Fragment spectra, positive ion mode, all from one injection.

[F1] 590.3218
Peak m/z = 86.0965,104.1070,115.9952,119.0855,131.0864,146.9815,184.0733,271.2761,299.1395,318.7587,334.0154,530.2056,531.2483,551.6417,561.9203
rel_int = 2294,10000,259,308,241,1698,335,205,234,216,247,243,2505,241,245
ann = C5H12N+,C5H14NO+,-,-,-,C2H5NaO4P+,-,-,-,-,-,-,C27H41NaO7P+ (loss of C3H9N),-,-
-> Tentatively the lipid LPC 22:6 (C30H50NO7P, [M+Na]+). Elutes at 377 s.

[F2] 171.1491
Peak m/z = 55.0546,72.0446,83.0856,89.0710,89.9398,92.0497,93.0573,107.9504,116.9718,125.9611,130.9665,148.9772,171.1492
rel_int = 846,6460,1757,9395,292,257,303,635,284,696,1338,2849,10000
ann = C4H7+,C3H6NO+ (loss of C6H13N),C6H11+ (loss of C3H8N2O),C3H9N2O+ (loss of C6H10),-,-,-,-,-,-,-,-,precursor
-> [M+H]+ of C9H18N2O; best candidate, uncertain: 3-Cyclohexyl-1,1-dimethylurea, CN(C)C(=O)NC1CCCCC1. Elutes at 392 s.
Structure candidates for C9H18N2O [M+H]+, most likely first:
  3-Cyclohexyl-1,1-dimethylurea, CN(C)C(=O)NC1CCCCC1, p=0.58
  not listed, p=0.42

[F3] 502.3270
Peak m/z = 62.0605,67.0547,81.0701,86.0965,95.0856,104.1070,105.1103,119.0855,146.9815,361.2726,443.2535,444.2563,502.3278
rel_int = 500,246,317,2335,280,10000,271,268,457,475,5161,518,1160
ann = C2H8NO+,-,-,C5H12N+,-,C5H14NO+,-,-,C2H5NaO4P+,-,C21H41NaO6P+ (loss of C3H9N),-,precursor
-> Likely formula C24H50NO6P ([M+Na]+, ion C24H50NNaO6P+). Elutes at 378 s.

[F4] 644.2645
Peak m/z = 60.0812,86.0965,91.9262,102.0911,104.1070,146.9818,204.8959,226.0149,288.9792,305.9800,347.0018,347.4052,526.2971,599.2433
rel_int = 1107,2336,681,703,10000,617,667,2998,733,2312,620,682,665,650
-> Small ions: 104.1070 C5H14NO+, 86.0965 C5H12N+, 60.0812 C3H10N+. Commonly read as 104.1070 (choline), 86.0965 (leucine or isoleucine immonium), though other structures fit. No confident formula. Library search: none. Elutes at 377 s.

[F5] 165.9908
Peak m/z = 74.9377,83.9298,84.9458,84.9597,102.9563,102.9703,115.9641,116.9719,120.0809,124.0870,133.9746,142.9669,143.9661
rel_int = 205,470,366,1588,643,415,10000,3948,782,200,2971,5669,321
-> Likely inorganic or metal-containing ion. Elutes at 403 s.

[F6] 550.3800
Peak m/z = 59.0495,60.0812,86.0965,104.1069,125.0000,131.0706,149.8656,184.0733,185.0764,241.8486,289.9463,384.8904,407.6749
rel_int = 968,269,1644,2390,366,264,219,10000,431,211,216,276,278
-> Small ions: 104.1069 C5H14NO+, 86.0965 C5H12N+, 59.0495 C3H7O+. Commonly read as 104.1069 (choline), though other structures fit. No confident formula. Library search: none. Elutes at 407 s.

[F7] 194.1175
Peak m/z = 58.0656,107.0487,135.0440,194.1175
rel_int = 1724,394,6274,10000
ann = C3H8N+,C7H7O+ (loss of C4H9NO),C8H7O2+ (loss of C3H9N),precursor
-> [M]+ of C11H16NO2; best candidate, uncertain: (4-carboxyphenyl)methyl-trimethylazanium, C[N+](C)(C)Cc1ccc(C(=O)O)cc1. Elutes at 401 s.
Structure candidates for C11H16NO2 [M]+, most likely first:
  (4-carboxyphenyl)methyl-trimethylazanium, C[N+](C)(C)Cc1ccc(C(=O)O)cc1, p=0.58
  (3-carboxyphenyl)methyl-trimethylazanium, C[N+](C)(C)Cc1cccc(C(=O)O)c1, p=0.06
  not listed, p=0.36

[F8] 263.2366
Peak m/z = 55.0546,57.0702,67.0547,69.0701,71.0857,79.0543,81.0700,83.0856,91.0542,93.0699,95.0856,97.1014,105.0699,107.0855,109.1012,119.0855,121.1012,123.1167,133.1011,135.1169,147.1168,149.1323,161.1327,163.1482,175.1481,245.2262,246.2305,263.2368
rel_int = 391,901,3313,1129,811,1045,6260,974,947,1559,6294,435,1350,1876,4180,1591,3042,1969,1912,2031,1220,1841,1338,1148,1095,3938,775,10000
ann = C4H7+,C4H9+,C5H7+,C5H9+,C5H11+,C6H7+,C6H9+,C6H11+,C7H7+,C7H9+,C7H11+,C7H13+,C8H9+,C8H11+,C8H13+,C9H11+,C9H13+,C9H15+,C10H13+,C10H15+,C11H15+,C11H17+,C12H17+,C12H19+,C13H19+ (loss of C5H12O),C18H29+ (loss of H2O),-,precursor
-> Ion formula C18H31O+; adduct and structure open. Elutes at 379 s.

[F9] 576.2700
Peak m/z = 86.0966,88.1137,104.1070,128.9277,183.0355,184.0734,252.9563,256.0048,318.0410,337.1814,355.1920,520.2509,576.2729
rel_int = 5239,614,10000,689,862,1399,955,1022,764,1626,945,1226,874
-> Small ions: 104.1070 C5H14NO+, 86.0966 C5H12N+. Commonly read as 104.1070 (choline), though other structures fit. No confident formula. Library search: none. Elutes at 378 s.

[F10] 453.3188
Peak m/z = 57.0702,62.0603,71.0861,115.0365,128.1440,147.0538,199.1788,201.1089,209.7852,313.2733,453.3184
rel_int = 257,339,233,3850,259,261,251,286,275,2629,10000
ann = C4H9+,-,C5H11+,C3H8NaO3+,-,-,-,C8H18NaO4+,-,C19H37O3+,precursor
-> Tentative composition C24H46NaO6+. This scan alone may not settle the call. Elutes at 383 s.

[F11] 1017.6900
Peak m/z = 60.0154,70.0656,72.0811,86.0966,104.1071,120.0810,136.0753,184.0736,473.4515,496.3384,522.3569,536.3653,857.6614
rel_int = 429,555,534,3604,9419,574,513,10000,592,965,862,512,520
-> Small ions: 120.0810 C8H10N+, 104.1071 C5H14NO+, 86.0966 C5H12N+, 72.0811 C4H10N+, 70.0656 C4H8N+. Commonly read as 104.1071 (choline), though other structures fit. No confident formula. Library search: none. Elutes at 378 s.

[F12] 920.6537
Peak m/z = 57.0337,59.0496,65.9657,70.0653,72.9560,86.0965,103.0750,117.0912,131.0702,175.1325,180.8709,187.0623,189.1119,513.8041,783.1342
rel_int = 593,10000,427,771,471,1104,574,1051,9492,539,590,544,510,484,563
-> Small ions: 131.0702 C6H11O3+, 117.0912 C6H13O2+, 86.0965 C5H12N+, 70.0653 C4H8N+, 59.0496 C3H7O+, 57.0337 C3H5O+. No confident formula. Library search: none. Elutes at 394 s.

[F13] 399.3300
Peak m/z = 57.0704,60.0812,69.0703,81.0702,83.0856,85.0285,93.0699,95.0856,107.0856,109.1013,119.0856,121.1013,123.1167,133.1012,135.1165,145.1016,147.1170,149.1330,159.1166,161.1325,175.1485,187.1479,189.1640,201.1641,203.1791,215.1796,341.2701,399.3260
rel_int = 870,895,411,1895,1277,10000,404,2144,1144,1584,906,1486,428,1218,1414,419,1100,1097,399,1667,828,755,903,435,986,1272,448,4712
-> Small ions: 161.1325 C12H17+, 149.1330 C11H17+, 147.1170 C11H15+, 135.1165 C10H15+, 133.1012 C10H13+, 121.1013 C9H13+, 119.0856 C9H11+, 109.1013 C8H13+, 107.0856 C8H11+, 95.0856 C7H11+, 85.0285 C4H5O2+, 83.0856 C6H11+, 81.0702 C6H9+, 60.0812 C3H10N+, 57.0704 C4H9+. Commonly read as 85.0285 (the acylcarnitine marker), though other structures fit. No confident formula. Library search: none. Elutes at 392 s.

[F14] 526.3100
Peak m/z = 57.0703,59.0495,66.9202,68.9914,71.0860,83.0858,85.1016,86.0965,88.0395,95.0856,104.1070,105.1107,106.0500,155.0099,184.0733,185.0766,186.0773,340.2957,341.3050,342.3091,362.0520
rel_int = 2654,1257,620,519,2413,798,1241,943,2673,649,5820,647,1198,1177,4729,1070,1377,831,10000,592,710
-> Small ions: 106.0500 C3H8NO3+, 104.1070 C5H14NO+, 95.0856 C7H11+, 88.0395 C3H6NO2+, 86.0965 C5H12N+, 85.1016 C6H13+, 83.0858 C6H11+, 71.0860 C5H11+, 59.0495 C3H7O+, 57.0703 C4H9+. Commonly read as 104.1070 (choline), though other structures fit. No confident formula. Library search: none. Elutes at 392 s.

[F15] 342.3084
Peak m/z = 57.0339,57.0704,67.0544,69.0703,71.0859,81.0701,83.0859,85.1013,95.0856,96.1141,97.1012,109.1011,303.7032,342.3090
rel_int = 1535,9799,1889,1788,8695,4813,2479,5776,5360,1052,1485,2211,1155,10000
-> Small ions: 109.1011 C8H13+, 97.1012 C7H13+, 95.0856 C7H11+, 85.1013 C6H13+, 83.0859 C6H11+, 81.0701 C6H9+, 71.0859 C5H11+, 69.0703 C5H9+, 67.0544 C5H7+, 57.0704 C4H9+, 57.0339 C3H5O+. No confident formula. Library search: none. Elutes at 400 s.

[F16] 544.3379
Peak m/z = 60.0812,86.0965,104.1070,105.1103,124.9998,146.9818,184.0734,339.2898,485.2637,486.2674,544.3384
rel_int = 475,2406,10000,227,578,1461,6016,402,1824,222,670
ann = C3H10N+,C5H12N+,C5H14NO+,-,C2H6O4P+,-,C5H15NO4P+,C21H39O3+,-,-,precursor
-> Tentatively the lipid LPC 20:4 (C28H50NO7P, [M+H]+). Elutes at 381 s.

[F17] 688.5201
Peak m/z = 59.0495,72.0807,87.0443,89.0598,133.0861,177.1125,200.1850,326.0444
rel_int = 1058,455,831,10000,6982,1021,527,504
ann = C3H7O+,-,C4H7O2+,C4H9O2+,C6H13O3+,C8H17O4+,-,-
-> Likely formula C34H70O12 ([M+NH4]+, ion C34H74NO12+). Elutes at 406 s.
Structure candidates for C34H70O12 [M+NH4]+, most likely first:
  CCCCCCCCCCCCOCCOCCOCCOCCOCCOCCOCCOCCOCCOCCOCCO, p=0.36
  CCCCCCCCCCC(C)OCCOCCOCCOCCOCCOCCOCCOCCOCCOCCOCCO (in silico), p=0.04
  not listed, p=0.60

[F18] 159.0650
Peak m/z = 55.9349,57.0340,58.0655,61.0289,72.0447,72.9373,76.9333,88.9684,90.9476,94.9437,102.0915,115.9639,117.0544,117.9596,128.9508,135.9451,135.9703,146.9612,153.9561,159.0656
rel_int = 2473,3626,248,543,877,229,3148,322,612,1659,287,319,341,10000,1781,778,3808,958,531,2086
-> Likely formula C7H10O4 ([M+H]+, ion C7H11O4+). Some main peaks are unassigned, so the spectrum may be mixed. Elutes at 379 s.

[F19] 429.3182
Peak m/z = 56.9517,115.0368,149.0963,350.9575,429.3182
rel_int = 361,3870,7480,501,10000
ann = -,C3H8NaO3+,C10H13O+,-,precursor
-> Tentative composition C22H46NaO6+. Elutes at 402 s.

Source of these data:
Sample origin: Mus musculus
MS platform: Q Exactive
Method: reverse phase C18, positive ESI, Q Exactive
Extract: methanol-water (1:1)
Material: caecum
Dataset: ABX 3D Mouse Plates 1-16
